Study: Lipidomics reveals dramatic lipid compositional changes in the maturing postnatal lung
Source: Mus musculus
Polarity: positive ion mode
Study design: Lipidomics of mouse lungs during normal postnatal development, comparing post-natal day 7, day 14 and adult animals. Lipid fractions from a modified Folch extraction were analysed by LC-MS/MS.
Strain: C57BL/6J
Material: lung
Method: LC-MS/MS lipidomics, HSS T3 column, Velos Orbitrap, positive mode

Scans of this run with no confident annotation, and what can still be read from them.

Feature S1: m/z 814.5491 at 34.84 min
large (over 30%): 184.012 [C5H8NNaO3P+]	629.516
medium (5 to 30%): 643.519 [C41H72O3P+]	673.492	755.585	796.644
small (up to 5%): 313.334	431.304	754.547	756.546
Result: Tentatively the lipid PS 36:0 (C42H82NO10P, [M+Na]+).

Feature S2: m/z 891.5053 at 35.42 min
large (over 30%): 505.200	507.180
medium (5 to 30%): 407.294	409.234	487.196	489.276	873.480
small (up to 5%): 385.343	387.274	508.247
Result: Best ion formula, uncertain: C50H77NaO10P+. This scan alone may not settle the call.

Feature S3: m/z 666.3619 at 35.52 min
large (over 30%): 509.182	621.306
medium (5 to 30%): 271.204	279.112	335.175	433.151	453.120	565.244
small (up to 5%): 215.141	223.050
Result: Neutral losses: C2H7N to 621.306. Tentative formulas, best first: C29H57NNaO14+ (score 0.18, explains 100%). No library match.

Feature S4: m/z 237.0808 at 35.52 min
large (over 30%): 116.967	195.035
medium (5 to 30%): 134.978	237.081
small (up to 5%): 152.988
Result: Likely calcium adduct ion: CaC8H21O3S+.

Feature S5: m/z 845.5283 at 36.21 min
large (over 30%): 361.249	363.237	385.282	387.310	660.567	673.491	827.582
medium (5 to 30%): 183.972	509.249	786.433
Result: Best ion formula, uncertain: C48H78O10P+. This ion alone may not settle the call.

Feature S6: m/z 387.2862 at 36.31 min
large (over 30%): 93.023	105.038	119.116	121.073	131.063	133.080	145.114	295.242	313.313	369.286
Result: Ion formula C25H39O3+; adduct and structure open. This scan alone may not settle the call. Much of the strong signal is not assigned to this ion.

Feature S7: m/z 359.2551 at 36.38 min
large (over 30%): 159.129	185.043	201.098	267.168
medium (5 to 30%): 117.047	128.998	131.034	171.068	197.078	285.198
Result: Best ion formula, uncertain: C23H35O3+. Much of the strong signal is not assigned to this ion.

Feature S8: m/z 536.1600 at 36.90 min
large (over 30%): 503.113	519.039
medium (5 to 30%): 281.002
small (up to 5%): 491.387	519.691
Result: Likely siloxane background ion. This scan alone may not settle the call.

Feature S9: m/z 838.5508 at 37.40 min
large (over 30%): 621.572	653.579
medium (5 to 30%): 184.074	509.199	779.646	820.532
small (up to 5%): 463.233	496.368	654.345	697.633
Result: Best ion formula, uncertain: C46H81NO10P+. This scan alone may not settle the call.

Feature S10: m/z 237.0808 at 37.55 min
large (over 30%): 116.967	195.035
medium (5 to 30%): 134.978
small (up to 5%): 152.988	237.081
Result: Likely calcium adduct ion: CaC8H21O3S+.

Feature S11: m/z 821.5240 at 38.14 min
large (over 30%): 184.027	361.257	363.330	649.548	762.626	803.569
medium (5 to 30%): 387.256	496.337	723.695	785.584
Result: Best ion formula, uncertain: C46H78O10P+. This scan alone may not settle the call.

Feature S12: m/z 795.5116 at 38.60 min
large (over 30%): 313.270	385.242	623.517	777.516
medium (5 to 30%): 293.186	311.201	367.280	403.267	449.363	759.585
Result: Ion formula C44H76O10P+; adduct and structure open. This scan alone may not settle the call.

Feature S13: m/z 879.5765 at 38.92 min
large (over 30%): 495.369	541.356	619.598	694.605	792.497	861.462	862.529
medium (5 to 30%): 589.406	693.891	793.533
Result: Best ion formula, uncertain: C48H84N2O10P+. This ion alone may not settle the call.

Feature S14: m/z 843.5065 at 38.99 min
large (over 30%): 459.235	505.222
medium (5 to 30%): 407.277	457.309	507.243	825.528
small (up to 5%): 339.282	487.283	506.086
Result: Best ion formula, uncertain: C46H77NaO10P+. This scan alone may not settle the call.

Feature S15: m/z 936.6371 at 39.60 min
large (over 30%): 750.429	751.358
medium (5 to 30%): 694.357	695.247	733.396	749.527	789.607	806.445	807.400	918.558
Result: Best ion formula, uncertain: C56H88NO10+. What was isolated is the M+2 isotope of that ion.

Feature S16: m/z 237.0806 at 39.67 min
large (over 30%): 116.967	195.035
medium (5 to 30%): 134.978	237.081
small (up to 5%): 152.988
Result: Likely calcium adduct ion: CaC8H21O3S+.

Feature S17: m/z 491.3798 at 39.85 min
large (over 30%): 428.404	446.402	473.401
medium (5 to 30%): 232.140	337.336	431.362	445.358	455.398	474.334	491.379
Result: Neutral losses: C2H4O2 to 431.362. No confident formula. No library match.

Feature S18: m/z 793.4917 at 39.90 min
large (over 30%): 195.001 [C3H9NaO6P+]	433.229 [C19H39NaO7P+]
medium (5 to 30%): 120.965	184.072 [C9H12O4+•]	313.271 [C19H37O3+]	361.271 [C23H37O3+]	415.219 [C19H37NaO6P+]
small (up to 5%): 176.991	353.264	481.226
Result: Best ion formula, uncertain: C42H75NaO10P+.

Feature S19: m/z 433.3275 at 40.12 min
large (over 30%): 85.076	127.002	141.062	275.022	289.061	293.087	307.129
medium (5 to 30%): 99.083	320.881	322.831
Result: Fragments with one fitting formula: 127.002 C5H3O4+, 85.076 C4H9N2+. No confident formula. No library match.

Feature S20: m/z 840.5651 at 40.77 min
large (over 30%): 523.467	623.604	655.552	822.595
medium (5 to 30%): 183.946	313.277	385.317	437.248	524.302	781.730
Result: Best ion formula, uncertain: C46H83NO10P+.

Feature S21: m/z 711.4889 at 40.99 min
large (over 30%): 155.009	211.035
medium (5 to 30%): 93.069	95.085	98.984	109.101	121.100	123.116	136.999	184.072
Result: Tentative formulas, best first: C40H72O8P+ (score 0.59, explains 100%). Top candidate: [M+H]+ of C40H71O8P. Under C40H72O8P+: peaks explained: 211.035 C6H12O6P+, 155.009 C3H8O5P+, 136.999 C3H6O4P+, 123.116 C9H15+, 121.100 C9H13+, 109.101 C8H13+, 98.984 H4O4P+, 95.085 C7H11+, 93.069 C7H9+. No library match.

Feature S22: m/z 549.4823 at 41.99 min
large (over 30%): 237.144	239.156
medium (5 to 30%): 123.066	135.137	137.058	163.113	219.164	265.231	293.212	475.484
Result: Ion formula C35H65O4+; adduct and structure open. This scan alone may not settle the call.

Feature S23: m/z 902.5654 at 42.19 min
large (over 30%): 287.011	844.531 [C44H79NO12P+]	885.552
medium (5 to 30%): 556.230	642.652	654.469 [C33H69NO9P+]	845.349	857.534 [C45H80NO12P+•]	860.962	884.631
Result: Best ion formula, uncertain: C47H85NO13P+. This ion alone may not settle the call.

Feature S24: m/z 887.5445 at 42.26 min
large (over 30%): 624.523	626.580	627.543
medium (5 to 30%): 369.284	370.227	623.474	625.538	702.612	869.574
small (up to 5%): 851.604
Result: Best ion formula, uncertain: C47H82O13P+. What was isolated is the M+2 isotope of that ion.

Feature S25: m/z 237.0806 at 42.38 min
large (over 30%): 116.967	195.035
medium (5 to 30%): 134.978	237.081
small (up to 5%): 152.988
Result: Likely calcium adduct ion: CaC8H21O3S+.

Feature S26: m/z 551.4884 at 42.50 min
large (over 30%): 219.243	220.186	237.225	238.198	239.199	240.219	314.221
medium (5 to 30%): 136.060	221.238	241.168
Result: No confident formula. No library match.

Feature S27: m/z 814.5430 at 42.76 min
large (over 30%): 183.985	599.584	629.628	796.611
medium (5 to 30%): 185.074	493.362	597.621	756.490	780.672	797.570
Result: Best ion formula, uncertain: C44H79NO10P+. What was isolated is the M+2 isotope of that ion.

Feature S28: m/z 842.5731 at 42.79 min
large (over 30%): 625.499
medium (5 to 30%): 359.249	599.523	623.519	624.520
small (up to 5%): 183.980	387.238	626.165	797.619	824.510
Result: Best ion formula, uncertain: C46H83NO10P+. What was isolated is the M+2 isotope of that ion.

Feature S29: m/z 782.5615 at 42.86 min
large (over 30%): 184.022 [C7H6NO5+]
medium (5 to 30%): 544.417	597.536	641.494	764.569
small (up to 5%): 184.850	207.923	575.569	723.507	737.459
Result: Likely the lipid PC 36:4 (C44H80NO8P, [M+H]+).

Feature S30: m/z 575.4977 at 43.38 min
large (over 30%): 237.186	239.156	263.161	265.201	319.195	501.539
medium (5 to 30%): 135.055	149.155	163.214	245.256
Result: Ion formula C37H67O4+; adduct and structure open. This scan alone may not settle the call.

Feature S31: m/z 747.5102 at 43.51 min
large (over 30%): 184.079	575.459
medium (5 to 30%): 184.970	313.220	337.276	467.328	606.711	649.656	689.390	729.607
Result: Best ion formula, uncertain: C40H76O10P+. This scan alone may not settle the call.

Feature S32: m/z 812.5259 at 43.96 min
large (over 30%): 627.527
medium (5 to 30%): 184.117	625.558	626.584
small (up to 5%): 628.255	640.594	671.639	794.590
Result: Best ion formula, uncertain: C44H77NO10P+. What was isolated is the M+2 isotope of that ion.

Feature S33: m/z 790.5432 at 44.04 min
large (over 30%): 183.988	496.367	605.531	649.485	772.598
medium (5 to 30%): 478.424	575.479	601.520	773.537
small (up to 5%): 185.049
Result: Best ion formula, uncertain: C42H79NO10P+. What was isolated is the M+2 isotope of that ion.

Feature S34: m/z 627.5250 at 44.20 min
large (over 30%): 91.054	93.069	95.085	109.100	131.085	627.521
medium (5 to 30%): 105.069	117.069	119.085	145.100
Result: Fragments with one fitting formula: 145.100 C11H13+, 131.085 C10H11+, 119.085 C9H11+, 117.069 C9H9+, 109.100 C8H13+, 105.069 C8H9+, 95.085 C7H11+, 93.069 C7H9+, 91.054 C7H7+. Tentative formulas, best first: C36H71N2O6+ (score 0.34, explains 91%). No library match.
